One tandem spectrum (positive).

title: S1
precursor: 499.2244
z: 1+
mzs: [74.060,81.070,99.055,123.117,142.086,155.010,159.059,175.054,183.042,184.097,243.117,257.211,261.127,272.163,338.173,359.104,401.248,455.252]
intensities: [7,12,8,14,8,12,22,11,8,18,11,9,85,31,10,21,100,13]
annotation: ["C3H8NO+","C6H9+","C4H7N2O+","C9H15+","C7H12NO2+","C3H8O5P+","C6H11N2OS+",null,"C5H12O5P+","C9H14NO3+",null,"C15H29O3+",null,"C10H27NO5P+","C14H29NO6P+ (C6H11NO2S lost)","C11H24N2O7PS+ (C9H16O lost)",null,"C19H40N2O8P+ (CS lost)"]
ID: Ion C20H40N2O8PS+, likely [M+H]+ of C20H39N2O8PS; structure open. Observed at 504 s.
Chance of each structure for C20H39N2O8PS [M+H]+: CCCCCCCCC(=O)SCCNC(=O)CCNC(=O)C(O)C(C)(C)COP(=O)(O)O (in silico) 0.21; not listed 0.79

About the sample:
Species: Amycolatopsis japonicum
MS platform: Orbitrap ID-X
Preparation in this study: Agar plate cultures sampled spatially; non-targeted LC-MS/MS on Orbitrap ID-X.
Genotype: EDDS gene deletion mutant
Setting: agar plate
Dataset: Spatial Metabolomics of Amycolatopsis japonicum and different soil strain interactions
